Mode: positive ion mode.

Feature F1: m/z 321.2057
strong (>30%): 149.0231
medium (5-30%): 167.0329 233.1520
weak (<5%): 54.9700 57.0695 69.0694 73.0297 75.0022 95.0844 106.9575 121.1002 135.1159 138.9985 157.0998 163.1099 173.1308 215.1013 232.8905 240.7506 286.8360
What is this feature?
Best ion formula, uncertain: C19H29O4+. A better scan would help confirm this. Confidence 0.81. tR 1237 s.
Assigned peaks: 167.0329: C8H7O4+ | 149.0231: C8H5O3+ | 121.1002: C9H13+
Ranked candidates for C19H28O4 [M+H]+: 2-undecoxycarbonylbenzoic acid, CCCCCCCCCCCOC(=O)c1ccccc1C(=O)O: 0.08 | 2-(2,8-dimethylnonan-4-yloxycarbonyl)benzoic acid, CC(C)CCCC(CC(C)C)OC(=O)c1ccccc1C(=O)O: 0.03 | not listed: 0.89

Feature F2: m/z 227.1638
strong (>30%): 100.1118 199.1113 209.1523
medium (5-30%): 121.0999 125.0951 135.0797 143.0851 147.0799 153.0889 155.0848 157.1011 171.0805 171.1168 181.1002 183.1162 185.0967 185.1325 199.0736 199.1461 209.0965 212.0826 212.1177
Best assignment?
Composition C13H23O3+; not identified further. tR 673 s.

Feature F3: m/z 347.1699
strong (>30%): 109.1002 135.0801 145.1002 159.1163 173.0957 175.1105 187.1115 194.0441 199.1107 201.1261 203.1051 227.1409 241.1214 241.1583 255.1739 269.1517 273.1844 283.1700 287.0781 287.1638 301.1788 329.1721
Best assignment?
Fragments with one fitting formula: 135.0801 C9H11O+. tR 721 s.

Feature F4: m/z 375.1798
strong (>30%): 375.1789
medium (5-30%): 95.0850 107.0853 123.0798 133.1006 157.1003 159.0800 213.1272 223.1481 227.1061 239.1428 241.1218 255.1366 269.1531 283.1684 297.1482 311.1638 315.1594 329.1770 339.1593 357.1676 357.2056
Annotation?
C21H27O6+; most likely C21H26O6 as [M+H]+. No structure assigned. Confidence 0.88. tR 665 s.
Assigned peaks: 375.1789: C21H27O6+ (precursor) | 339.1593: C21H23O4+ (2 H2O lost) | 315.1594: C19H23O4+ (C2H4O2 lost) | 311.1638: C20H23O3+ (CH2O2 + H2O lost) | 297.1482: C19H21O3+ (C2H6O3 lost) | 283.1684: C19H23O2+ (C2H4O4 lost) | 269.1531: C18H21O2+ | 255.1366: C17H19O2+ | 241.1218: C16H17O2+ | 239.1428: C17H19O+ | 227.1061: C15H15O2+ | 223.1481: C17H19+ | 213.1272: C15H17O+ | 159.0800: C11H11O+ | 157.1003: C12H13+ | 133.1006: C10H13+ | 123.0798: C8H11O+ | 107.0853: C8H11+ | 95.0850: C7H11+

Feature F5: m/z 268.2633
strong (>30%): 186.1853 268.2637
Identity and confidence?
C17H34NO+; most likely C17H33NO as [M+H]+. No structure assigned. Confidence 0.88. tR 1199 s.
Assigned peaks: 268.2637: C17H34NO+ (precursor) | 186.1853: C11H24NO+ (C6H10 lost)
Ranked candidates for C17H33NO [M+H]+: N-cyclohexylundecanamide, CCCCCCCCCCC(=O)NC1CCCCC1: 0.37 | N-[(1R,3S)-3-methylcyclopentyl]undecanamide, CCCCCCCCCCC(=O)NC1CCC(C)C1: 0.10 | not listed: 0.53

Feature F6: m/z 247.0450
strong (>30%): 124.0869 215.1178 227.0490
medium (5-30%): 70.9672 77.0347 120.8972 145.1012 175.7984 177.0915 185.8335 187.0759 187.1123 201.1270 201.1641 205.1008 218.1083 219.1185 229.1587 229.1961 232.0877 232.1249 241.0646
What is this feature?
No annotation. tR 1117 s.

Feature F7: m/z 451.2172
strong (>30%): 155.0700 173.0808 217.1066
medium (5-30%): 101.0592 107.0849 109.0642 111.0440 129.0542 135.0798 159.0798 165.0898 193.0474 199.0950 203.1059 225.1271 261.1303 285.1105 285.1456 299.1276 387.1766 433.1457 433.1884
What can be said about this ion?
Best ion formula, uncertain: C20H35O11+. Confidence 0.59. tR 556 s.
Assigned peaks: 225.1271: C16H17O+ | 217.1066: C10H17O5+ | 203.1059: C13H15O2+ | 173.0808: C8H13O4+ | 165.0898: C10H13O2+ | 159.0798: C11H11O+ | 155.0700: C8H11O3+ | 135.0798: C9H11O+ | 129.0542: C6H9O3+ | 111.0440: C6H7O2+ | 109.0642: C7H9O+ | 107.0849: C8H11+ | 101.0592: C5H9O2+

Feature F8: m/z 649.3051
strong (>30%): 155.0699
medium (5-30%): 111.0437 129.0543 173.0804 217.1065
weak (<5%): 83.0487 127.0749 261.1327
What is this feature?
Best ion formula, uncertain: C30H49O15+. Confidence 0.66. tR 742 s.
Assigned peaks: 217.1065: C10H17O5+ | 173.0804: C8H13O4+ | 155.0699: C8H11O3+ | 129.0543: C6H9O3+ | 127.0749: C7H11O2+ | 111.0437: C6H7O2+
Ranked candidates for C30H48O15 [M+H]+: O=C1CCCCC(=O)OCCOCCOC(=O)CCCCC(=O)OCCOCCOC(=O)CCCCC(=O)OCCOCCO1 (in silico): 0.22 | not listed: 0.78

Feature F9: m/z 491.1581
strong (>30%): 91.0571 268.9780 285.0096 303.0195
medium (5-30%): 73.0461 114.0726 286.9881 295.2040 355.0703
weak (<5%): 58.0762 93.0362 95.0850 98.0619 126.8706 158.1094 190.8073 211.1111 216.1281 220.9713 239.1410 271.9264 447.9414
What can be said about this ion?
Likely siloxane background ion. Confidence 0.95. tR 1227 s.

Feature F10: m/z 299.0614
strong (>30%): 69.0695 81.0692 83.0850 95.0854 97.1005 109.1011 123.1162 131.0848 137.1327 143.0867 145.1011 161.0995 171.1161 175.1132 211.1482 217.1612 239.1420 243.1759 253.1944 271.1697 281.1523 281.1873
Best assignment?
Fragments with one fitting formula: 95.0854 C7H11+, 83.0850 C6H11+, 69.0695 C5H9+. tR 1177 s.

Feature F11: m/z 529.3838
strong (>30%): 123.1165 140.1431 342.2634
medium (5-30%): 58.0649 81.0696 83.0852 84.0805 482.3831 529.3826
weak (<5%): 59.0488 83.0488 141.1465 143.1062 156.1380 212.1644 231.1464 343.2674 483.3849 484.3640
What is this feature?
C28H53N2O7+; most likely C28H52N2O7 as [M+H]+. No structure assigned. Confidence 0.86. tR 761 s.
Assigned peaks: 529.3826: C28H53N2O7+ (precursor) | 342.2634: C19H36NO4+ | 212.1644: C12H22NO2+ | 156.1380: C9H18NO+ | 140.1431: C9H18N+ | 123.1165: C9H15+ | 84.0805: C5H10N+ | 83.0852: C6H11+ | 81.0696: C6H9+ | 58.0649: C3H8N+

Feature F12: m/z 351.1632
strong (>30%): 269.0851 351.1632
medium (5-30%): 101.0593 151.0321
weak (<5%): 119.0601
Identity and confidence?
Best ion formula, uncertain: C20H23N4S+. Confidence 0.51. tR 674 s.
Assigned peaks: 351.1632: C20H23N4S+ (precursor) | 269.0851: C14H13N4S+ (C6H10 lost) | 151.0321: C7H7N2S+

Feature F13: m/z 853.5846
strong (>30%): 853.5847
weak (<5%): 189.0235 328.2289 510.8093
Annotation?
Best ion formula, uncertain: C42H86NaO15+. Another ion of the same compound would help confirm this. tR 1124 s.

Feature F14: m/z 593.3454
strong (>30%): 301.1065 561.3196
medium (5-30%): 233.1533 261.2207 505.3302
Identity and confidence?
Neutral losses: CH4O to 561.3196. Candidate ion formulas, none certain: C36H49O7+ (92% of fragment height). If right, neutral C36H48O7, [M+H]+. If C36H49O7+: fragment formulas: 561.3196 C35H45O6+, 505.3302 C33H45O4+, 301.1065 C17H17O5+, 261.2207 C18H29O+, 233.1533 C15H21O2+. tR 1315 s.

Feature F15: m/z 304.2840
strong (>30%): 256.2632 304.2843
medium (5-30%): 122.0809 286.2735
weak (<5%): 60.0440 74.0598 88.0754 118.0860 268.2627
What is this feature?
Tentatively N,N-bis(2-hydroxyethyl)tridecan-1-amine oxide, CCCCCCCCCCCCC[N+]([O-])(CCO)CCO or a related isomer (C17H37NO3, [M+H]+). Likely class: Organonitrogen compounds. Confidence 0.54. tR 827 s.
Assigned peaks: 304.2843: C17H38NO3+ (precursor) | 286.2735: C17H36NO2+ (H2O lost) | 268.2627: C17H34NO+ (2 H2O lost) | 256.2632: C16H34NO+ (CH4O2 lost) | 122.0809: C4H12NO3+ | 118.0860: C5H12NO2+ | 88.0754: C4H10NO+ | 74.0598: C3H8NO+
Ranked candidates for C17H37NO3 [M+H]+: N,N-bis(2-hydroxyethyl)tridecan-1-amine oxide, CCCCCCCCCCCCC[N+]([O-])(CCO)CCO: 0.54 | not listed: 0.46

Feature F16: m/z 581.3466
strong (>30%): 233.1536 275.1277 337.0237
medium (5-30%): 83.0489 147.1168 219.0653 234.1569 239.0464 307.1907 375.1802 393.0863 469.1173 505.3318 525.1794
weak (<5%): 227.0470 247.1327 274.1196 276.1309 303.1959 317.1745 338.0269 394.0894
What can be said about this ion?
Best ion formula, uncertain: C35H49O7+. Confidence 0.63. tR 1251 s.
Assigned peaks: 505.3318: C33H45O4+ (C2H4O3 lost) | 375.1802: C21H27O6+ | 307.1907: C18H27O4+ | 275.1277: C16H19O4+ | 233.1536: C15H21O2+ | 219.0653: C12H11O4+ | 147.1168: C11H15+ | 83.0489: C5H7O+

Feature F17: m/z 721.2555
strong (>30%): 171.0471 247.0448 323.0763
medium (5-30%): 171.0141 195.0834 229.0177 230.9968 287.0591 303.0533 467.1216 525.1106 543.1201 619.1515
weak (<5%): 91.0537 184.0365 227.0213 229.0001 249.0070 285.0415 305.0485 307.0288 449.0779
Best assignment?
Candidate ion formulas, none certain: C33H45N4O10S2+ (100% of fragment height). tR 1266 s.

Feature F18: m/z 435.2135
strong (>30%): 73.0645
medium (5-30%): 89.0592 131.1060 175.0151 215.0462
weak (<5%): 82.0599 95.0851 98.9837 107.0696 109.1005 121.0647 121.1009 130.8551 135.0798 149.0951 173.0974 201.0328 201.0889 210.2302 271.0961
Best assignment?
Fragments with one fitting formula: 131.1060 C7H15O2+, 89.0592 C4H9O2+, 73.0645 C4H9O+. Candidate ion formulas, none certain: C20H36O8P+ (78% of fragment height); C25H32NaO5+ (78% of fragment height). tR 929 s.

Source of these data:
Source given for the study: environmental samples
Instrument: Q Exactive
Preparation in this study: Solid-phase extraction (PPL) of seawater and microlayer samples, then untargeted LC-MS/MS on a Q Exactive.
Setting: seaspray mesocosm
Material: dissolved organic matter
Extract: solid-phase extraction (PPL)
Data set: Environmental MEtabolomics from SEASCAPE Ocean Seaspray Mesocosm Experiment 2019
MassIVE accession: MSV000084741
